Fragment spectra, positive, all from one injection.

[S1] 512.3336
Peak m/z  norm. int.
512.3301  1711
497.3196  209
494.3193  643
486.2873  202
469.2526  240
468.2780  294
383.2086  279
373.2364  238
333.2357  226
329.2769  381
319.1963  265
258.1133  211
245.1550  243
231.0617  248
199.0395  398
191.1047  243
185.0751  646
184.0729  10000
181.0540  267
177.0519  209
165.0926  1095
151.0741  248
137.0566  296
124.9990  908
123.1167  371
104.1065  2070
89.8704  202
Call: Tentatively the lipid LPC 16:0;O (C24H50NO8P, [M+H]+). Retention 6.2 min.
Assigned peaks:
  104.1065 C5H14NO+
  124.9990 C2H6O4P+
  184.0729 C5H15NO4P+
  512.3301 precursor

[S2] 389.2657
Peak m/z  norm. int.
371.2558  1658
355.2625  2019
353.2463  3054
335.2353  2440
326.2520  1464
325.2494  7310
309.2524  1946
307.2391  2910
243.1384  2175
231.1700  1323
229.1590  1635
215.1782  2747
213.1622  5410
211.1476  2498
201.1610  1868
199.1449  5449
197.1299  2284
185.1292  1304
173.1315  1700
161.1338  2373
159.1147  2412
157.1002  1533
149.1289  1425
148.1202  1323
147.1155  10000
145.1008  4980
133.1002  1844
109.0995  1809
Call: Tentative composition C24H37O4+. This scan alone may not settle the call. Retention 6.3 min.

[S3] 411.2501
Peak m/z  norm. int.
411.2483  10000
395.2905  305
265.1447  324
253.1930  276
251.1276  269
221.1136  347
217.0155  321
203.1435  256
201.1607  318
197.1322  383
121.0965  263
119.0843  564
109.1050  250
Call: Tentative composition C24H36NaO4+. This scan alone may not settle the call. Retention 6.3 min.

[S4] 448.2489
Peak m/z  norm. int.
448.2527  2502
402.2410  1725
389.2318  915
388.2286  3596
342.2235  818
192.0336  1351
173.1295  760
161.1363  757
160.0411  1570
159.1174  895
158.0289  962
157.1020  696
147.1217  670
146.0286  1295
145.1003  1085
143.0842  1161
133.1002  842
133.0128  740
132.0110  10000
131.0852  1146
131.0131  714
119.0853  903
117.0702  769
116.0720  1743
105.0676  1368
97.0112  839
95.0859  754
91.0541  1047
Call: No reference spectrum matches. No confident formula. Low-mass fragments fit 159.1174 C12H15+, 131.0852 C10H11+, 119.0853 C9H11+, 117.0702 C9H9+, 95.0859 C7H11+, 91.0541 C7H7+. Retention 6.4 min.

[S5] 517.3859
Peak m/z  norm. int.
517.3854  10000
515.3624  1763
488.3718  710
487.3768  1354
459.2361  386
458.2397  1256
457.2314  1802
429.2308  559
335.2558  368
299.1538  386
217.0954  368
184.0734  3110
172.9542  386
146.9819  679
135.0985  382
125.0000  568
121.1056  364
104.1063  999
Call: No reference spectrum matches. No confident formula. Losses from the precursor: CH2O to 487.3768. Low-mass fragments fit 104.1063 C5H14NO+. Often a marker: 104.1063 (choline); isomers are possible. Retention 6.5 min.

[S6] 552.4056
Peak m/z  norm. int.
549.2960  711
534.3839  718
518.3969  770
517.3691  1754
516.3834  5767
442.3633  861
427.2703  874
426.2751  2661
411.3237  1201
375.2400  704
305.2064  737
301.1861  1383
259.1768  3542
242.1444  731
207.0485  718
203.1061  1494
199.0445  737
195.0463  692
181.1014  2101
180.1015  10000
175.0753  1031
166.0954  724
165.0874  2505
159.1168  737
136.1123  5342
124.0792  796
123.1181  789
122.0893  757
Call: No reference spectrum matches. No confident formula. Low-mass fragments fit 159.1168 C12H15+, 136.1123 C9H14N+. Retention 6.6 min.

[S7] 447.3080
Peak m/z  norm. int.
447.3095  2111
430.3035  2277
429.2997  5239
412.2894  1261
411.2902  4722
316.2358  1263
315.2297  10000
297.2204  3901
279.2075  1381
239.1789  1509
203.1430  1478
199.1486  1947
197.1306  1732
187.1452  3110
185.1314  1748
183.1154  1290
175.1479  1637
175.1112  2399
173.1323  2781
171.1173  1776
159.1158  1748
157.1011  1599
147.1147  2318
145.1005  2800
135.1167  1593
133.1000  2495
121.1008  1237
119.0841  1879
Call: Likely formula C27H42O5 ([M+H]+, ion C27H43O5+). Retention 6.6 min.
Structure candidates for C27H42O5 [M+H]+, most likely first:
  CC1CCC2(OC1)OC1CC3C4CCC5CC(O)C(O)CC5(C)C4CC(=O)C3(C)C1C2C (0.25)
  CC1CCC2(OC1)OC1CC3C4CCC5CC(O)CCC5(C)C4CC(=O)C3(C)C1(O)C2C (0.12)
  CC1CCC2(OC1)OC1(O)CC3C4CCC5CC(O)CCC5(C)C4CC(=O)C3(C)C1C2C (0.04)
  other (0.59)
Assigned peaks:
  121.1008 C9H13+
  135.1167 C10H15+
  145.1005 C11H13+
  157.1011 C12H13+
  159.1158 C12H15+
  171.1173 C13H15+
  173.1323 C13H17+
  175.1112 C12H15O+
  175.1479 C13H19+
  185.1314 C14H17+
  199.1486 C15H19+
  203.1430 C14H19O+
  239.1789 C18H23+
  297.2204 C21H29O+
  411.2902 C27H39O3+
  429.2997 C27H41O4+
  447.3095 precursor

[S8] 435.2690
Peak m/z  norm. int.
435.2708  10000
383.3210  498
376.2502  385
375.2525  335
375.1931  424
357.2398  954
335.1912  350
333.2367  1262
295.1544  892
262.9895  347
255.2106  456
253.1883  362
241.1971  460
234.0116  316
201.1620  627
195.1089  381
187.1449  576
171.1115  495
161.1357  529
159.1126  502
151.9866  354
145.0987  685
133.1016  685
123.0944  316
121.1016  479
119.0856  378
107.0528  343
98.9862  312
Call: Tentative composition C23H40NaO6+. Retention 6.6 min.

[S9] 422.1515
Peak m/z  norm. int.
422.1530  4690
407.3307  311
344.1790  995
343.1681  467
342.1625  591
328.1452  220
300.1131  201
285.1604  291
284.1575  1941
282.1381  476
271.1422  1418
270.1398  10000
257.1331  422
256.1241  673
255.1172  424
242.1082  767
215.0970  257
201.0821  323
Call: [M+H]+ of C20H24FN3O4S; a weak lead is CC(C)c1nc(N(C)S(C)(=O)=O)nc(-c2ccc(F)cc2)c1C=CC1OCCO1 or something close to it. Retention 6.6 min.
Assigned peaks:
  242.1082 C14H13FN3+
  256.1241 C15H15FN3+
  270.1398 C16H17FN3+
  284.1575 C19H21FO+•
  422.1530 precursor

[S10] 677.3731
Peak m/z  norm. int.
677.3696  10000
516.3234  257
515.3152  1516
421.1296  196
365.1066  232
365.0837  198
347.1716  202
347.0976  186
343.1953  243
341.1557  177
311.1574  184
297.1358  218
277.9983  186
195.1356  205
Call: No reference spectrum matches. Candidate ion formulas, none certain: C37H54N2NaO8+, score 0.11. Retention 6.7 min.

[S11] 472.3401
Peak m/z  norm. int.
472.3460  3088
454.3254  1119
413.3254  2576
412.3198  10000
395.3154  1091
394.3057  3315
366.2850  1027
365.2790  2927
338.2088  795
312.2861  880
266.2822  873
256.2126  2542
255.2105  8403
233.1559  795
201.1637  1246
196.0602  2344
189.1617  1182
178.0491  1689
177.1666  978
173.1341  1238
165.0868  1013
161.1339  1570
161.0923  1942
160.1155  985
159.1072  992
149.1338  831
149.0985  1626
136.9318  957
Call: Tentative composition C29H46NO4+. This scan alone may not settle the call. Retention 6.7 min.
Assigned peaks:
  178.0491 C9H8NO3+
  196.0602 C9H10NO4+
  201.1637 C15H21+
  255.2105 C19H27+
  395.3154 C24H43O4+
  412.3198 C27H42NO2+
  472.3460 precursor

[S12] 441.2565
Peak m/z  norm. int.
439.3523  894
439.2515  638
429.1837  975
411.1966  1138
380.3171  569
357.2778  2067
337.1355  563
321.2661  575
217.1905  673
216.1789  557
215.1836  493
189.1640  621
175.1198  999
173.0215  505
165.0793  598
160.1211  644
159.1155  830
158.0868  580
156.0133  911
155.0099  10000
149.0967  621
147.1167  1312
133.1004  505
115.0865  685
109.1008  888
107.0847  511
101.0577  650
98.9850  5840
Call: Tentative composition C20H42O8P+. This scan alone may not settle the call. Retention 6.8 min.
Assigned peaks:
  98.9850 H4O4P+
  107.0847 C8H11+
  109.1008 C8H13+
  133.1004 C10H13+
  147.1167 C11H15+
  149.0967 C10H13O+
  155.0099 C3H8O5P+
  173.0215 C3H10O6P+
  189.1640 C14H21+

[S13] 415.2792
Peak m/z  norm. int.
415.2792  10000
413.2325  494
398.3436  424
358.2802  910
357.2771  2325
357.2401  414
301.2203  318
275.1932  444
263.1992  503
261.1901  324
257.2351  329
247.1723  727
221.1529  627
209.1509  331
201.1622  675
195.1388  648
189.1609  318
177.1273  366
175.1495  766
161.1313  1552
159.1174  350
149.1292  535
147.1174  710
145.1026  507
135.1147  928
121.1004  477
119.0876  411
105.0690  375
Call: Likely ChenoDeoxyCholic acid, CC(CCC(=O)O)C1CCC2C3C(O)CC4CC(O)CCC4(C)C3CCC12C or a close isomer (C24H40O4, [M+Na]+). Class: Steroids and steroid derivatives. Retention 6.8 min.
Structure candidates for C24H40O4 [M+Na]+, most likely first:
  ChenoDeoxyCholic acid, CC(CCC(=O)O)C1CCC2C3C(O)CC4CC(O)CCC4(C)C3CCC12C (0.11)
  Deoxycholic acid, CC(CCC(=O)O)C1CCC2C3CCC4CC(O)CCC4(C)C3CC(O)C12C (0.09)
  Hyodeoxycholic acid, CC(CCC(=O)O)C1CCC2C3CC(O)C4CC(O)CCC4(C)C3CCC12C (0.05)
  Avideoxycholic acid, CC(CCC(=O)O)C1C(O)CC2C3CCC4CC(O)CCC4(C)C3CCC21C (0.04)
  other (0.71)
Assigned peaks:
  105.0690 C8H9+
  121.1004 C9H13+
  147.1174 C11H15+
  159.1174 C12H15+
  177.1273 C12H17O+
  195.1388 C12H19O2+
  209.1509 C11H22NaO2+
  221.1529 C14H21O2+
  263.1992 C17H27O2+
  357.2401 C21H34NaO3+
  415.2792 precursor

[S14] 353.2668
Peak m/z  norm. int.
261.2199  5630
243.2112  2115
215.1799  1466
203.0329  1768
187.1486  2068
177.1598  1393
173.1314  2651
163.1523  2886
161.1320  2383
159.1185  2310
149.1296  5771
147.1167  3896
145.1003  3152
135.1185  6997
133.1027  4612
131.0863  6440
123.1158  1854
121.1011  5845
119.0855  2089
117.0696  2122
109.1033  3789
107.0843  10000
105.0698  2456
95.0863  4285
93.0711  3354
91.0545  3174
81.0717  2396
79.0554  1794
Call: Composition C21H37O4+; not identified further. This scan alone may not settle the call. Retention 6.8 min.

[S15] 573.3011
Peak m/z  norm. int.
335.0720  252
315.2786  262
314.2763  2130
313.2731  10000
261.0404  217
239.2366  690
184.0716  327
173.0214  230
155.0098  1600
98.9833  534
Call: Probably LPI 16:0, C25H49O12P, as [M+H]+. Retention 6.9 min.
Assigned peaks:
  98.9833 H4O4P+
  155.0098 C3H8O5P+
  239.2366 C16H31O+
  313.2731 C19H37O3+

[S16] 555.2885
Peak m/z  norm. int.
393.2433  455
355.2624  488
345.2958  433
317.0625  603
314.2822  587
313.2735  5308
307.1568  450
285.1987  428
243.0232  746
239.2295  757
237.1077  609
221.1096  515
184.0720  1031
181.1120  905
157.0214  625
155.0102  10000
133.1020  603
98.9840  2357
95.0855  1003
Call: Probably LPI 16:0, C25H49O12P, as [M+H-H2O]+. Retention 6.9 min.
Assigned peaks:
  95.0855 C7H11+
  98.9840 H4O4P+
  133.1020 C10H13+
  155.0102 C3H8O5P+
  184.0720 C9H12O4+•
  313.2735 C19H37O3+
  317.0625 C9H18O10P+
  355.2624 C24H35O2+

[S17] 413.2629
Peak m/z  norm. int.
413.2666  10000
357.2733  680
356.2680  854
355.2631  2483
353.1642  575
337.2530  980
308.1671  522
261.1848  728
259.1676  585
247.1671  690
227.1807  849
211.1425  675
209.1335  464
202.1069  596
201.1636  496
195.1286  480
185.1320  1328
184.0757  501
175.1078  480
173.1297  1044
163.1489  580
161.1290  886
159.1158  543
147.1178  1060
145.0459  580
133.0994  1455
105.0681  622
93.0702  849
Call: Likely formula C24H38O4 ([M+Na]+, ion C24H38NaO4+). Retention 6.9 min.
Structure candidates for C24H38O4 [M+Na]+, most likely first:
  3a,7k-chenodeoxy-cholic-acid, CC(CCC(=O)O)C1CCC2C3C(=O)CC4CC(O)CCC4(C)C3CCC12C (0.13)
  Apocholic acid, CC(CCC(=O)O)C1CCC2=C3CCC4CC(O)CCC4(C)C3CC(O)C21C (0.12)
  12-Ketolithocholic acid, CC(CCC(=O)O)C1CCC2C3CCC4CC(O)CCC4(C)C3CC(=O)C12C (0.07)
  12alpha-hydroxy-3-oxo-5beta-cholan-24-oate, CC(CCC(=O)O)C1CCC2C3CCC4CC(=O)CCC4(C)C3CC(O)C12C (0.04)
  other (0.64)
Assigned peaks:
  93.0702 C7H9+
  159.1158 C12H15+
  163.1489 C12H19+
  185.1320 C14H17+
  201.1636 C15H21+
  247.1671 C14H24NaO2+
  259.1676 C15H24NaO2+
  261.1848 C17H25O2+
  337.2530 C24H33O+
  355.2631 C24H35O2+
  413.2666 precursor

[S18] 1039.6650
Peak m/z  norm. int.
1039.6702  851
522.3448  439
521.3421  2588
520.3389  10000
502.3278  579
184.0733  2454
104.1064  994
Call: Tentative composition C52H101N2O14P2+. Some main peaks are unassigned, so the spectrum may be mixed. Retention 6.9 min.

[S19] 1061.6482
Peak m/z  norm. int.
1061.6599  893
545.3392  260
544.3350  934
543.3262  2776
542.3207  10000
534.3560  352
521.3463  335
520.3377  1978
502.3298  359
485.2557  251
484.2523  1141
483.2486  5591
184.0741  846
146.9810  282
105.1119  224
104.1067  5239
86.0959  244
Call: Tentative composition C52H100N2NaO14P2+. Some main peaks are unassigned, so the spectrum may be mixed. Retention 6.9 min.

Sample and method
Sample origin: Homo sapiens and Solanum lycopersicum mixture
Instrument: maXis
Study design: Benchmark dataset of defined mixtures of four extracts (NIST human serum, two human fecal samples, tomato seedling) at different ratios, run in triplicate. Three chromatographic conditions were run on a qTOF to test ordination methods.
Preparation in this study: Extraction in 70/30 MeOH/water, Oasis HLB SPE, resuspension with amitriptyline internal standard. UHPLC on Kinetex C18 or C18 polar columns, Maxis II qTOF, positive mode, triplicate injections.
Serum percent: 40
Material: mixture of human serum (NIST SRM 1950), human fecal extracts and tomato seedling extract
Extract: 70/30 methanol/water, SPE Oasis HLB
Project: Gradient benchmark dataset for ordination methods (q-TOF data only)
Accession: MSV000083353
